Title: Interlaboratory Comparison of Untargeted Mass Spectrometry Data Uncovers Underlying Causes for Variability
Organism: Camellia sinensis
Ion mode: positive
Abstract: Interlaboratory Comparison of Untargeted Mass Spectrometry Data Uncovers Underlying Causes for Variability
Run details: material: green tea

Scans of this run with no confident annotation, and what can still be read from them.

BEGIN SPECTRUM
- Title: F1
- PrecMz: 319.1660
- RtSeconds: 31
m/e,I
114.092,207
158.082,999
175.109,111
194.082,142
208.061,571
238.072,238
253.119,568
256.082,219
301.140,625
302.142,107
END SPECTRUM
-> Tentative composition C17H23N2O4+. The call may need more than this one scan. Estimated probability 0.61.
Peak formulas, by exact mass: 253.119: C12H17N2O4+ | 208.061: C10H10NO4+ | 194.082: C10H12NO3+ | 175.109: C7H15N2O3+ | 158.082: C7H12NO3+ | 114.092: C6H12NO+

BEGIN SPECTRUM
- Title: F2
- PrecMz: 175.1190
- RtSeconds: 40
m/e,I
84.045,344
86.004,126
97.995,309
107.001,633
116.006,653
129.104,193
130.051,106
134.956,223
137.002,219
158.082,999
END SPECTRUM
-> Tentative composition C6H15N4O2+. The call may need more than this one scan. Some main peaks are unassigned, so the spectrum may be mixed.

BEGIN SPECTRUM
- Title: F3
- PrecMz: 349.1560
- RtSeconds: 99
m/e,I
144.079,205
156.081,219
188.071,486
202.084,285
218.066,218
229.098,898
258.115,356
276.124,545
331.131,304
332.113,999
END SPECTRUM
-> Likely calcium adduct ion: CaC18H26N2ONa+. Estimated probability 0.51.

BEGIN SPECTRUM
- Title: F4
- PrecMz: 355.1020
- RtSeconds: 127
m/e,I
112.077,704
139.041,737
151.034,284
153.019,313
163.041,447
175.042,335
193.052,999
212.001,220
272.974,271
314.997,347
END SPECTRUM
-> Tentative composition C16H19O9+. A better scan would help confirm this. Some main peaks are unassigned, so the spectrum may be mixed.

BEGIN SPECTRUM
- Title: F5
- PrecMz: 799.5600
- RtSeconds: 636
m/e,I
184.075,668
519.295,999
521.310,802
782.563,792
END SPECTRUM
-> Tentative composition C43H80N2O9P+. Estimated probability 0.59.
Peak formulas, by exact mass: 184.075: C12H10NO+

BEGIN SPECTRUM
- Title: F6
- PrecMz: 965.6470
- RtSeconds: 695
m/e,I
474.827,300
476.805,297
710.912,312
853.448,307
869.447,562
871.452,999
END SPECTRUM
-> Reads as siloxane background ion. A better scan would help confirm this. Estimated probability 0.93.

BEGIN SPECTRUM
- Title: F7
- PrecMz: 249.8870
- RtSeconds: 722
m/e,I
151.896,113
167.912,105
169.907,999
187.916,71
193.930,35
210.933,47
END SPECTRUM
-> Reads as inorganic or metal-containing ion. Estimated probability 0.80.
